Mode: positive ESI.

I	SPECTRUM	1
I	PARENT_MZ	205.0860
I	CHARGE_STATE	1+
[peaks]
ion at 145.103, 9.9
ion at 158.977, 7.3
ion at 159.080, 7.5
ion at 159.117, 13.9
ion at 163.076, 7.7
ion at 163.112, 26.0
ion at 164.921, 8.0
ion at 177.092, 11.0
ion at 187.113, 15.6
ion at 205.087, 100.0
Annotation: Ion formula probably C12H13O3+. A better scan would help confirm this. Observed at 14.5 min.

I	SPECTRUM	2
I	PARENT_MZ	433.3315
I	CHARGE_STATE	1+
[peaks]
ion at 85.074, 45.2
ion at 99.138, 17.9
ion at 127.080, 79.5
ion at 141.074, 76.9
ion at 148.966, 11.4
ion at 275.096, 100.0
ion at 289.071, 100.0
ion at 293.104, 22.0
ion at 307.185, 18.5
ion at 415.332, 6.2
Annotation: Ion formula probably C27H45O4+. A better scan would help confirm this. Much of the strong signal is not assigned to this ion. Observed at 14.5 min.

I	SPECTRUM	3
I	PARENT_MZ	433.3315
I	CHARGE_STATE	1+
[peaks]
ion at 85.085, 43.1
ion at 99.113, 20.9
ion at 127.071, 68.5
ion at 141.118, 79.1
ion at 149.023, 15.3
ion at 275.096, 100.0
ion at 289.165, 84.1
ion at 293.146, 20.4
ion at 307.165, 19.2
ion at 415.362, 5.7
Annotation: Composition C27H45O4+; not identified further. A better scan would help confirm this. Much of the strong signal is not assigned to this ion. Observed at 14.7 min.

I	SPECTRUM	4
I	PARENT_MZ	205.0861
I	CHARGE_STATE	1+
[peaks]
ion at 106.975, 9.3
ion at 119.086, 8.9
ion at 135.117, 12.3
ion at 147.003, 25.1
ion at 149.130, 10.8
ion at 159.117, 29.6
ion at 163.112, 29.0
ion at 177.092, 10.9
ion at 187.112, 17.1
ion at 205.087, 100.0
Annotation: Ion formula probably C12H13O3+. A better scan would help confirm this. Observed at 14.7 min.

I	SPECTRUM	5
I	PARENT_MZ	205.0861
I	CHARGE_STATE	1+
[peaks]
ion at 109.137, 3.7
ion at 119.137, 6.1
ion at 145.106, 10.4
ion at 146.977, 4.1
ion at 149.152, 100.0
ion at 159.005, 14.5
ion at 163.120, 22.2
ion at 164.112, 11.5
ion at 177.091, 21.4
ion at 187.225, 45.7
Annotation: Composition C12H13O3+; not identified further. A better scan would help confirm this. Much of the strong signal is not assigned to this ion. Observed at 14.7 min.

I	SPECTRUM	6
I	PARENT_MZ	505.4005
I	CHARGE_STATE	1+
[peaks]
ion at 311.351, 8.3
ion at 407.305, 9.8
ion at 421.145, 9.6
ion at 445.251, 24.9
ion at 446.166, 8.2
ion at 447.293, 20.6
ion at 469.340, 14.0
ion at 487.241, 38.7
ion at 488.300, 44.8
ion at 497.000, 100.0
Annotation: Ion formula probably C30H53N2O4+. A better scan would help confirm this. Much of the strong signal is not assigned to this ion. Observed at 14.8 min.

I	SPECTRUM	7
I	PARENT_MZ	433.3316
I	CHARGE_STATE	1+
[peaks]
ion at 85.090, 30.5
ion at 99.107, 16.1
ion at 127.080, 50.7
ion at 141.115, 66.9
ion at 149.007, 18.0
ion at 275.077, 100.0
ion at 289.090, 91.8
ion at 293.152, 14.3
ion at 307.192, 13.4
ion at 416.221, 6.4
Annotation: Composition C27H45O4+; not identified further. A better scan would help confirm this. Much of the strong signal is not assigned to this ion. Observed at 14.8 min.

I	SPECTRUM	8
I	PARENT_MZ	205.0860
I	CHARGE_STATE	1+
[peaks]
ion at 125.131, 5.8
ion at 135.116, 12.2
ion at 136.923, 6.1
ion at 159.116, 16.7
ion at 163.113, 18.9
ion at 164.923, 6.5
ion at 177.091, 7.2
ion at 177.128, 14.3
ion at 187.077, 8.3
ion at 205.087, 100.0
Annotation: Ion formula probably C12H13O3+. A better scan would help confirm this. Observed at 14.8 min.

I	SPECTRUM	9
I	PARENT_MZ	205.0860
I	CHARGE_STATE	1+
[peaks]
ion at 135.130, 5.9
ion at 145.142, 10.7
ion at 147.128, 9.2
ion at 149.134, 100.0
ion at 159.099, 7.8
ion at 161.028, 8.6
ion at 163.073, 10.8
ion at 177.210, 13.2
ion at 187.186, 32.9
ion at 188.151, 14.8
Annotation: Ion formula probably C12H13O3+. A better scan would help confirm this. Much of the strong signal is not assigned to this ion. Observed at 14.8 min.

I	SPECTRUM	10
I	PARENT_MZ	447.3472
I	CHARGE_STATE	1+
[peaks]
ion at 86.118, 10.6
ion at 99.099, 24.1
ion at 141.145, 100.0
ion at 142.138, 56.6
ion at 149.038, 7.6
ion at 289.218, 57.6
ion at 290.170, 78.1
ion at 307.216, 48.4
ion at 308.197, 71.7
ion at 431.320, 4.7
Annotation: Ion formula probably C28H47O4+. Much of the strong signal is not assigned to this ion. Observed at 14.9 min.

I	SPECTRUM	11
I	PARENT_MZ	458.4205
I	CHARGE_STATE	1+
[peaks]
ion at 156.141, 6.5
ion at 174.152, 38.2
ion at 325.309, 100.0 = C21H41O2+
ion at 326.140, 2.0
ion at 440.390, 9.5
ion at 441.311, 5.2
Annotation: Composition C27H56NO4+; not identified further. A better scan would help confirm this. Estimated probability 0.90. Observed at 14.9 min.

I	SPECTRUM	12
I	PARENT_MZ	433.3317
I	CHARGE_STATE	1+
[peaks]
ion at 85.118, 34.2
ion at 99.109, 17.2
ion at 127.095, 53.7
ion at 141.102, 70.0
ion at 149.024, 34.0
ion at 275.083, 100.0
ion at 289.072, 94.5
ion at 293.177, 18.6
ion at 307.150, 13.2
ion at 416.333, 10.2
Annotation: Ion formula probably C27H45O4+. A better scan would help confirm this. Much of the strong signal is not assigned to this ion. Observed at 15.1 min.

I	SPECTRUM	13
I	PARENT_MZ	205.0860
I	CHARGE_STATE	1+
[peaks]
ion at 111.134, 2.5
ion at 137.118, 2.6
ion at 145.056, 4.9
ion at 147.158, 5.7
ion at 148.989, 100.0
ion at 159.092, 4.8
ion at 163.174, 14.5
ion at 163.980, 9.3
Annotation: Ion formula probably C12H13O3+. Much of the strong signal is not assigned to this ion. Observed at 15.2 min.

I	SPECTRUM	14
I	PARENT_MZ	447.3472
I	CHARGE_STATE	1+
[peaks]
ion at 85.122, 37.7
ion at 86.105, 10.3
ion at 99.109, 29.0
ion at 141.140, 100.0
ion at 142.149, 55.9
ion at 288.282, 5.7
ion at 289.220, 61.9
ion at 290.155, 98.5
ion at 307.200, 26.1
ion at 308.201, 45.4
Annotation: Composition C28H47O4+; not identified further. A better scan would help confirm this. Much of the strong signal is not assigned to this ion. Observed at 15.2 min.

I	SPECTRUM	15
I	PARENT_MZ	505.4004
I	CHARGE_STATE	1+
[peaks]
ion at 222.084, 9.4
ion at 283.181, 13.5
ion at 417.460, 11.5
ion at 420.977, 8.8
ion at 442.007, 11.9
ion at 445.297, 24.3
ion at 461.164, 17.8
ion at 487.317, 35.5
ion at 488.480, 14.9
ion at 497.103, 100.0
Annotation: Ion formula probably C30H53N2O4+. A better scan would help confirm this. Much of the strong signal is not assigned to this ion. Observed at 15.2 min.

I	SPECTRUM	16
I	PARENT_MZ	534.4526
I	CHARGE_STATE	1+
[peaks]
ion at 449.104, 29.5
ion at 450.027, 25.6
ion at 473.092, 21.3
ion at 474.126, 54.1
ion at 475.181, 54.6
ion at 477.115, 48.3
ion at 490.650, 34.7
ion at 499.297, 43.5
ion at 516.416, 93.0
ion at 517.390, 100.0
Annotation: Ion formula probably C33H60NO4+. A better scan would help confirm this. Observed at 15.2 min.

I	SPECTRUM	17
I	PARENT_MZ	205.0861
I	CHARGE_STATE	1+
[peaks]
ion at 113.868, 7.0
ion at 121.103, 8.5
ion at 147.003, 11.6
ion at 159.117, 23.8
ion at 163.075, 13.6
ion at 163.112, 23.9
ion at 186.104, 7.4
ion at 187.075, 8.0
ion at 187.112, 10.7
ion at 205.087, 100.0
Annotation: Ion formula probably C12H13O3+. Observed at 15.3 min.

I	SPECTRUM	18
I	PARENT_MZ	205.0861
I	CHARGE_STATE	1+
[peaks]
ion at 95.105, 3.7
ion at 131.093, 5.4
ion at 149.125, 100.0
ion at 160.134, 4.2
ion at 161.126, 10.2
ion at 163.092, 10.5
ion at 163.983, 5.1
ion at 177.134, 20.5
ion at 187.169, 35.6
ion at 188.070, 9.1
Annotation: Composition C12H13O3+; not identified further. A better scan would help confirm this. Much of the strong signal is not assigned to this ion. Observed at 15.3 min.

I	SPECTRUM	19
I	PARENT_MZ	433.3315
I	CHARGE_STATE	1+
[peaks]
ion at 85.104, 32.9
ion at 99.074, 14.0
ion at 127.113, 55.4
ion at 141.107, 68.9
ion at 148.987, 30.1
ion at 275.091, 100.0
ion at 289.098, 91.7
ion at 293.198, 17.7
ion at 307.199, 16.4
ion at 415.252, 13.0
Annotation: Ion formula probably C27H45O4+. A better scan would help confirm this. Much of the strong signal is not assigned to this ion. Observed at 15.3 min.

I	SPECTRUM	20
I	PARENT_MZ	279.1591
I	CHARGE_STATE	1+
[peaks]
ion at 149.024, 100.0 = C8H5O3+
ion at 279.157, 5.8 = precursor
Annotation: C16H23O4+; most likely C16H22O4 as [M+H]+. No structure assigned. Class: Benzene and substituted derivatives. Estimated probability 0.78. Observed at 15.4 min.
Chance of each structure for C16H22O4 [M+H]+: Dibutyl phthalate, CCCCOC(=O)c1ccccc1C(=O)OCCCC, p=0.30 | Diisobutyl phthalate, CC(C)COC(=O)c1ccccc1C(=O)OCC(C)C, p=0.07 | Octyl hydrogen phthalate, CCCCCCCCOC(=O)c1ccccc1C(=O)O, p=0.06 | not listed, p=0.57

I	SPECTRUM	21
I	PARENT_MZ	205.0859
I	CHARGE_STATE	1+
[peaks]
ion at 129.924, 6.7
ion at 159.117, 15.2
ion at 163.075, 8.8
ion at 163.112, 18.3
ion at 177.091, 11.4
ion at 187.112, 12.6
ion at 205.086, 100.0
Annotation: Ion formula probably C12H13O3+. A better scan would help confirm this. Observed at 15.5 min.

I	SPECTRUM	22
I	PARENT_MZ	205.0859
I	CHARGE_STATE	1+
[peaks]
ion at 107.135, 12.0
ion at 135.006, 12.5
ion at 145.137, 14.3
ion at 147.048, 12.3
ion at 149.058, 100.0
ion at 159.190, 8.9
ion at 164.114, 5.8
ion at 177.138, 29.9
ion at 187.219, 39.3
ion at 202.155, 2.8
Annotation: Ion formula probably C12H13O3+. A better scan would help confirm this. Much of the strong signal is not assigned to this ion. Observed at 15.5 min.

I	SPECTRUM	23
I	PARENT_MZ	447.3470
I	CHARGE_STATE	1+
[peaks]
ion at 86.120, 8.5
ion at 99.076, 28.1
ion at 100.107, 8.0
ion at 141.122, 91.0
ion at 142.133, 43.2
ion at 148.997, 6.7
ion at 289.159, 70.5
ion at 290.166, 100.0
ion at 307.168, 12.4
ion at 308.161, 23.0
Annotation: Ion formula probably C28H47O4+. A better scan would help confirm this. Much of the strong signal is not assigned to this ion. Observed at 15.6 min.

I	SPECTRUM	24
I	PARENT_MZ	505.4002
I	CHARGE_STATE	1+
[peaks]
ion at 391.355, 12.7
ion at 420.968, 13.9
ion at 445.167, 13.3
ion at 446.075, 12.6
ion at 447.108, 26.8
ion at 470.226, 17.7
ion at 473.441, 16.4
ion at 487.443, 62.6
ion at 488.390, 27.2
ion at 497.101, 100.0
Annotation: Ion formula probably C30H53N2O4+. A better scan would help confirm this. Much of the strong signal is not assigned to this ion. Observed at 15.6 min.

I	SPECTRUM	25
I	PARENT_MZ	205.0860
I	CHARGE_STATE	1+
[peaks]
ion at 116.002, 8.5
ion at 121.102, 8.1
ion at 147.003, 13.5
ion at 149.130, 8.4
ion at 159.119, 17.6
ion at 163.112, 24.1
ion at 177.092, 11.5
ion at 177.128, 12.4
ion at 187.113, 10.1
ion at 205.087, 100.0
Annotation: Ion formula probably C12H13O3+. A better scan would help confirm this. Observed at 15.6 min.

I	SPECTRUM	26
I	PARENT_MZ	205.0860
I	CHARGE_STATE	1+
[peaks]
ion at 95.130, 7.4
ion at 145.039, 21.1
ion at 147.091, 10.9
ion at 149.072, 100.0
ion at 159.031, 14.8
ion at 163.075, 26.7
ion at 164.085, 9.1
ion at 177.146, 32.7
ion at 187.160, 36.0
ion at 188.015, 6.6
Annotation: Ion formula probably C12H13O3+. A better scan would help confirm this. Much of the strong signal is not assigned to this ion. Observed at 15.6 min.

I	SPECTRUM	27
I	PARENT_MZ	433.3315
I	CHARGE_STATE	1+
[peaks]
ion at 98.984, 42.5
ion at 109.141, 2.6
ion at 123.041, 3.3
ion at 133.087, 4.2
ion at 149.024, 100.0 = C8H5O3+
ion at 208.953, 5.9
ion at 210.951, 9.4
ion at 408.053, 3.3
Annotation: Ion formula probably C27H45O4+. Estimated probability 0.58. Observed at 15.6 min.
Chance of each structure for C27H44O4 [M+H]+: 2-O-decyl 1-O-nonyl benzene-1,2-dicarboxylate, CCCCCCCCCCOC(=O)c1ccccc1C(=O)OCCCCCCCCC, p=0.16 | not listed, p=0.84

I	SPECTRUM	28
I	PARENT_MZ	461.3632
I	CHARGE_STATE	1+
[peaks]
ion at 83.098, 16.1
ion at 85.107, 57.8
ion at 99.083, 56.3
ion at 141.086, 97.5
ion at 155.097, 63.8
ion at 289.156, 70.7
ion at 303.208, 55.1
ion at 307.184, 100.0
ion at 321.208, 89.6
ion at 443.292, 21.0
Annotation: Composition C29H49O4+; not identified further. A better scan would help confirm this. Much of the strong signal is not assigned to this ion. Observed at 15.7 min.

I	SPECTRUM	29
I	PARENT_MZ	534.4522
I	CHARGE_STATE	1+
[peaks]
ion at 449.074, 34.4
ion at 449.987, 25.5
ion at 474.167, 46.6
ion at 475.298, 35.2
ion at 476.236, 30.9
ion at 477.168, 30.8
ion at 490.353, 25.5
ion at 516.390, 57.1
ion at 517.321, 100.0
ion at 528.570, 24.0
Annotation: Composition C33H60NO4+; not identified further. A better scan would help confirm this. Much of the strong signal is not assigned to this ion. Observed at 15.7 min.

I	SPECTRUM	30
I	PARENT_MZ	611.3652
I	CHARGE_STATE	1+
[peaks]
ion at 443.178, 13.6 = C28H28O3P+
ion at 499.241, 100.0 = C32H36O3P+
ion at 555.303, 20.7 = C36H44O3P+ (C4H8 lost)
Annotation: Ion formula probably C40H52O3P+. Estimated probability 0.66. Observed at 15.7 min.
Chance of each structure for C40H51O3P [M+H]+: CC(C)(C)c1ccc(OP(Oc2ccc(-c3ccccc3)cc2)Oc2ccc(C(C)(C)C)cc2C(C)(C)C)c(C(C)(C)C)c1 (in silico), p=0.10 | not listed, p=0.90

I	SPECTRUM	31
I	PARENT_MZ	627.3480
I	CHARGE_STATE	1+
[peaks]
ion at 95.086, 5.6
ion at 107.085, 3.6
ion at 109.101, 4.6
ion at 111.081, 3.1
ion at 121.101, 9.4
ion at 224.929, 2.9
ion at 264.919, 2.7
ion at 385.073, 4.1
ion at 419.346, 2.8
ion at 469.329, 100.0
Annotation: Low-mass fragments fit 121.101 C9H13+, 95.086 C7H11+. Observed at 15.7 min.

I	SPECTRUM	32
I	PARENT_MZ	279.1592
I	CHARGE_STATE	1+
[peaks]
ion at 149.024, 100.0 = C8H5O3+
ion at 279.156, 6.8
Annotation: C16H23O4+; most likely C16H22O4 as [M+H]+. No structure assigned. Class: Benzene and substituted derivatives. A better scan would help confirm this. Estimated probability 0.73. Observed at 15.8 min.
Chance of each structure for C16H22O4 [M+H]+: Dibutyl phthalate, CCCCOC(=O)c1ccccc1C(=O)OCCCC, p=0.27 | Octyl hydrogen phthalate, CCCCCCCCOC(=O)c1ccccc1C(=O)O, p=0.06 | Diisobutyl phthalate, CC(C)COC(=O)c1ccccc1C(=O)OCC(C)C, p=0.06 | not listed, p=0.61

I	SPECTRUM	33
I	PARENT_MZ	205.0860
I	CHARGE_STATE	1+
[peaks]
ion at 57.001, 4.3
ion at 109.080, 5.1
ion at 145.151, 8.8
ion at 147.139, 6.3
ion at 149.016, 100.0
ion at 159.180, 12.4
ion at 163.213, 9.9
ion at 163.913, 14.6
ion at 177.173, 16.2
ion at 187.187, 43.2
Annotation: Ion formula probably C12H13O3+. A better scan would help confirm this. Much of the strong signal is not assigned to this ion. Observed at 15.8 min.

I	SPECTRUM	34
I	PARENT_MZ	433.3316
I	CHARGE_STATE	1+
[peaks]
ion at 98.984, 54.7
ion at 115.098, 9.4
ion at 149.023, 100.0 = C8H5O3+
ion at 158.062, 3.9
ion at 177.111, 4.5
ion at 208.952, 7.1
ion at 210.951, 12.1
ion at 327.258, 3.7
ion at 340.768, 4.2
ion at 402.274, 3.8
Annotation: Ion formula probably C27H45O4+. Estimated probability 0.58. Observed at 15.9 min.
Chance of each structure for C27H44O4 [M+H]+: 2-O-decyl 1-O-nonyl benzene-1,2-dicarboxylate, CCCCCCCCCCOC(=O)c1ccccc1C(=O)OCCCCCCCCC, p=0.16 | not listed, p=0.84

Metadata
Instrument: LTQ Velos ETD
Method: LC-MS/MS lipidomics, positive mode
Run type: pooled QC
Title: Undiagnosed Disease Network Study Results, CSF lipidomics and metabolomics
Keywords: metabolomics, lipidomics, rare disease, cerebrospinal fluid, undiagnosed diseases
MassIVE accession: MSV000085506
